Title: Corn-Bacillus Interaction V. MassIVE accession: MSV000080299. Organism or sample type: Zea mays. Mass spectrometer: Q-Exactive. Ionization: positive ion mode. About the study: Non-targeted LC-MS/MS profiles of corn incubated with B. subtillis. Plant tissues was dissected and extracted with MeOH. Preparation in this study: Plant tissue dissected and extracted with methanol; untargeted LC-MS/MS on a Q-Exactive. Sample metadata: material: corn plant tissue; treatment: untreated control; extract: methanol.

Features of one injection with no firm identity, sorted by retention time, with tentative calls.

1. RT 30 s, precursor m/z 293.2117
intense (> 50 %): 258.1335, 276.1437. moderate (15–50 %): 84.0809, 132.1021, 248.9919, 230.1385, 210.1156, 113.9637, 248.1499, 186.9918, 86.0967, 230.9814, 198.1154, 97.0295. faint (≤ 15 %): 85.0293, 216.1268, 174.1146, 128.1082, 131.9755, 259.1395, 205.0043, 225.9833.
Fragments with one fitting formula: 97.0295 C5H5O2+, 86.0967 C5H12N+, 85.0293 C4H5O2+, 84.0809 C5H10N+. Often a marker: 86.0967 (leucine or isoleucine immonium), 84.0809 (lysine or pipecolate immonium); isomers are possible.

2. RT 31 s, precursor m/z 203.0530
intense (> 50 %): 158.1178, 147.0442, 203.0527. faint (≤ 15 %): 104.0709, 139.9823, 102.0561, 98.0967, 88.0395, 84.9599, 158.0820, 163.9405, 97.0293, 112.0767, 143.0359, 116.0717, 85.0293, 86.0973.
Best ion formula, uncertain: C6H12NaO6+. A better scan would help confirm this. Much of the strong signal is not assigned to this ion.

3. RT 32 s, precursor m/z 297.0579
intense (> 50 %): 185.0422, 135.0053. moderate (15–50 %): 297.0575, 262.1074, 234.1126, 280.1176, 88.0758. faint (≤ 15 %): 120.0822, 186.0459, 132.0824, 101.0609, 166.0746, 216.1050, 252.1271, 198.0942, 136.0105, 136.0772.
C11H14NaO8+; most likely C11H14O8 as [M+Na]+. No structure assigned. Class: Organooxygen compounds. A better scan would help confirm this. Confidence 0.90.
Peak formulas, by exact mass: 297.0575 = precursor | 185.0422 = C6H10NaO5+ | 135.0053 = C5H4NaO3+
Structure candidates for C11H14O8 [M+Na]+, most likely first: Erigeroside, O=c1ccocc1OC1OC(CO)C(O)C(O)C1O (13%) | O=C(OC1OC(CO)C(O)C(O)C1O)c1ccco1 (in silico) (6%) | something else (81%)

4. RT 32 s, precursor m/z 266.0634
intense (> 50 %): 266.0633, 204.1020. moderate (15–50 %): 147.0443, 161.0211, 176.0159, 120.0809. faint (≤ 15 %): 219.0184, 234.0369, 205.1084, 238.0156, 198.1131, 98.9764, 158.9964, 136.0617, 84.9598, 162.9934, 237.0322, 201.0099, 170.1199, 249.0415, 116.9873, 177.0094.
Composition C10H13NNaO6+; not identified further. Another ion of the same compound would help confirm this.

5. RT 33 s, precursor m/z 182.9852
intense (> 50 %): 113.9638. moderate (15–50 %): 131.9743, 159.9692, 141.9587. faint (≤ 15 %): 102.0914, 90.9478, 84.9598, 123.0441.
Likely inorganic or metal-containing ion. Confidence 0.80.

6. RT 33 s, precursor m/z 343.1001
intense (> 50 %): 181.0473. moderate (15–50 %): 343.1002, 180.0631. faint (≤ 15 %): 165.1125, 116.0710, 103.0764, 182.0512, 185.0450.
Best ion formula, uncertain: C13H20NaO9+. Confidence 0.65.
Peak formulas, by exact mass: 343.1002 = precursor | 185.0450 = C8H9O5+ | 181.0473 = C7H10NaO4+ | 165.1125 = C7H17O4+ | 103.0764 = C5H11O2+

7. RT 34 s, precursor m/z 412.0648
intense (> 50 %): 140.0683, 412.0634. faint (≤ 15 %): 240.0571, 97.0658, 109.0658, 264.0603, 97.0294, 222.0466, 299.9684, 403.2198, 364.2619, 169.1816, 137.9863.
Best ion formula, uncertain: C15H19KNO10+. Another ion of the same compound would help confirm this. Much of the strong signal is not assigned to this ion.

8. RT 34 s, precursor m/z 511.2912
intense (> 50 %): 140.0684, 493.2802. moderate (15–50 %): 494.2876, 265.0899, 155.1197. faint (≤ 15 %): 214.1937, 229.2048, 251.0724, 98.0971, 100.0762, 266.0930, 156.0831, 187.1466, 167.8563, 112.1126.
C28H39N4O5+; most likely C28H38N4O5 as [M+H]+. No structure assigned. A better scan would help confirm this. Confidence 0.89.
Peak formulas, by exact mass: 494.2876 = C28H38N4O4+• | 493.2802 = C28H37N4O4+ (loss of H2O) | 265.0899 = C20H11N+• | 112.1126 = C7H14N+ | 100.0762 = C5H10NO+ | 98.0971 = C6H12N+

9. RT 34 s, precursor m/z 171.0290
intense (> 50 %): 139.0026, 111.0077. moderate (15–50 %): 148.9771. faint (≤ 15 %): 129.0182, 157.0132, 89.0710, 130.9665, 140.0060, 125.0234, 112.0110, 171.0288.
C7H7O5+; most likely C7H6O5 as [M+H]+. No structure assigned. Confidence 0.83.
Peak formulas, by exact mass: 171.0288 = precursor | 157.0132 = C6H5O5+ (loss of CH2) | 129.0182 = C5H5O4+ (loss of C2H2O) | 125.0234 = C6H5O3+ (loss of CH2O2) | 111.0077 = C5H3O3+ (loss of C2H4O2)
Structure candidates for C7H6O5 [M+H]+, most likely first: methyl 2-(2,5-dioxofuran-3-yl)acetate, COC(=O)CC1=CC(=O)OC1=O (35%) | something else (65%)

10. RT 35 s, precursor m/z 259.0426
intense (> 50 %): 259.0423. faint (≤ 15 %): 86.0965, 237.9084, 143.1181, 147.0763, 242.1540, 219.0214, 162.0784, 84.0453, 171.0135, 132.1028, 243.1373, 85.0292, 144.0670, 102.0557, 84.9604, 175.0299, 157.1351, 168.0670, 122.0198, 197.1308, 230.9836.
Fragments with one fitting formula: 85.0292 C4H5O2+.

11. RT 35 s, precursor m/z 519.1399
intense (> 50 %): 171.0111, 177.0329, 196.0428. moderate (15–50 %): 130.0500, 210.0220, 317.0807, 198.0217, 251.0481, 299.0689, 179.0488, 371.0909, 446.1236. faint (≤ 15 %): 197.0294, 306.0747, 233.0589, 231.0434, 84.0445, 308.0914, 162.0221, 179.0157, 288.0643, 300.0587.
C19H27N4O11S+; most likely C19H26N4O11S as [M+H]+. No structure assigned. Confidence 0.81.
Peak formulas, by exact mass: 446.1236 = C17H24N3O9S+ (loss of C2H3NO2) | 371.0909 = C15H19N2O7S+ | 317.0807 = C12H17N2O6S+ | 300.0587 = C11H12N2O8+• | 299.0689 = C12H15N2O5S+ | 210.0220 = C9H8NO3S+ | 198.0217 = C8H8NO3S+ | 197.0294 = C5H9O8+ | 196.0428 = C9H10NO2S+ | 179.0157 = C9H7O2S+ | 171.0111 = C7H7O3S+ | 162.0221 = C5H8NO3S+ | 130.0500 = C5H8NO3+ | 84.0445 = C4H6NO+

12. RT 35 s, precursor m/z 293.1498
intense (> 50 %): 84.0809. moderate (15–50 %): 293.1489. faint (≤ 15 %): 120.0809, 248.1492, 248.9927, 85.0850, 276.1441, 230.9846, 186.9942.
C15H21N2O4+; most likely C15H20N2O4 as [M+H]+. No structure assigned. A better scan would help confirm this. Confidence 0.70.
Peak formulas, by exact mass: 293.1489 = precursor | 120.0809 = C8H10N+ | 84.0809 = C5H10N+

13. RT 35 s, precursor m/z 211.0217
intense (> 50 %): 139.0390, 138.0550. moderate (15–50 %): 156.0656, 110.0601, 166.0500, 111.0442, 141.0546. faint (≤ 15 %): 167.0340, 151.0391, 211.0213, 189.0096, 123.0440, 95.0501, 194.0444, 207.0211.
Composition C7H8NaO6+; not identified further. Another ion of the same compound would help confirm this. Much of the strong signal is not assigned to this ion.

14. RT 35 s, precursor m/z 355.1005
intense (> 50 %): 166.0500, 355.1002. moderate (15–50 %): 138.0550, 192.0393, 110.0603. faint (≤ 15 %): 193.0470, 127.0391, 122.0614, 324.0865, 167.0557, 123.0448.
C14H20NaO9+; most likely C14H20O9 as [M+Na]+. No structure assigned. Much of the strong signal is not assigned to this ion.

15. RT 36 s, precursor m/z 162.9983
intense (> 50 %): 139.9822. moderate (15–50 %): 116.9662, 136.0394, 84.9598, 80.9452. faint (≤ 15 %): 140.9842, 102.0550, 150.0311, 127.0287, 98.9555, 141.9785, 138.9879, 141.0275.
Likely inorganic or metal-containing ion. Confidence 0.80.

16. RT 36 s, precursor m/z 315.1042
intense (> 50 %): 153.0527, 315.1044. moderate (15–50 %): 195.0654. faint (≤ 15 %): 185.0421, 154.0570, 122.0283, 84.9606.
Best ion formula, uncertain: C12H20NaO8+. A better scan would help confirm this. Confidence 0.74.
Peak formulas, by exact mass: 315.1044 = precursor | 195.0654 = C10H11O4+ | 185.0421 = C6H10NaO5+ | 153.0527 = C6H10NaO3+

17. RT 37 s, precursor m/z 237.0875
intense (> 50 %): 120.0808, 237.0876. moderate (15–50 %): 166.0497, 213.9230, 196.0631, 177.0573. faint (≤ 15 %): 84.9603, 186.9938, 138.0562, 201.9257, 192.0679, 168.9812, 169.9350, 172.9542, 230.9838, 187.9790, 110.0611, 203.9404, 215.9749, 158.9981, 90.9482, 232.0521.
Tentatively Formylkynurenine, NC(CC(=O)c1ccccc1NC=O)C(=O)O (C11H12N2O4, [M+H]+). A better scan would help confirm this. Confidence 0.54.
Peak formulas, by exact mass: 237.0876 = precursor | 166.0497 = C8H8NO3+ (loss of C3H5NO) | 120.0808 = C8H10N+ | 110.0611 = C6H8NO+
Structure candidates for C11H12N2O4 [M+H]+, most likely first: Formylkynurenine, NC(CC(=O)c1ccccc1NC=O)C(=O)O (54%) | 4-(2-aminophenyl)-2-formamido-4-oxobutanoic acid, Nc1ccccc1C(=O)CC(NC=O)C(=O)O (3%) | something else (43%)

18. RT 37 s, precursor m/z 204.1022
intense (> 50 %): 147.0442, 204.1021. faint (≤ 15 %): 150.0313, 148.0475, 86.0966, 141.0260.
Best ion formula, uncertain: C12H14NO2+. A better scan would help confirm this. Confidence 0.81.
Peak formulas, by exact mass: 204.1021 = precursor | 147.0442 = C9H7O2+ (loss of C3H7N)

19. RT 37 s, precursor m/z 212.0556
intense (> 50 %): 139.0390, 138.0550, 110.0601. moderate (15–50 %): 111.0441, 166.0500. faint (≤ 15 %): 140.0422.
Likely DIMBOA, COc1ccc2c(c1)OC(O)C(=O)N2O (C9H9NO5, [M+H]+). Confidence 0.74.
Peak formulas, by exact mass: 166.0500 = C8H8NO3+ (loss of CH2O2) | 139.0390 = C7H7O3+ (loss of C2H3NO2) | 138.0550 = C7H8NO2+ (loss of C2H2O3) | 111.0441 = C6H7O2+ | 110.0601 = C6H8NO+
Structure candidates for C9H9NO5 [M+H]+, most likely first: DIMBOA, COc1ccc2c(c1)OC(O)C(=O)N2O (74%) | 2,5-dihydroxy-7-methoxy-4H-1,4-benzoxazin-3-one, COc1cc(O)c2c(c1)OC(O)C(=O)N2 (3%) | something else (23%)

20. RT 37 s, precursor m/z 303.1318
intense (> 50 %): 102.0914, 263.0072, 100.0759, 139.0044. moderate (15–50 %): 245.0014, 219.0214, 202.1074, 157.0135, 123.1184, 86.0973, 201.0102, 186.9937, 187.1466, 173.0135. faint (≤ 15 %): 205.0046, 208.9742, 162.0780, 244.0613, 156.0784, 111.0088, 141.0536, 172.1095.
Best ion formula, uncertain: C14H20N2NaO4+. Another ion of the same compound would help confirm this.

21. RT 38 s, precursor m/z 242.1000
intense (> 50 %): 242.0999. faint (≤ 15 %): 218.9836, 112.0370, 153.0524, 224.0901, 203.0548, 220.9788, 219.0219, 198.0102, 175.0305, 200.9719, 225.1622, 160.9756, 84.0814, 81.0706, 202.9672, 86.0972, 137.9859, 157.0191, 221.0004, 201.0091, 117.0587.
Composition C9H17NNaO5+; not identified further.

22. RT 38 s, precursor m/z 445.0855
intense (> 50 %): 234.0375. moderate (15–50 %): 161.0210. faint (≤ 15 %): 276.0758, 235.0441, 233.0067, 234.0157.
Best ion formula, uncertain: C18H18N2NaO10+. Confidence 0.89.
Peak formulas, by exact mass: 234.0375 = C9H9NNaO5+ | 233.0067 = C9H6NaO6+ | 161.0210 = C7H6NaO3+
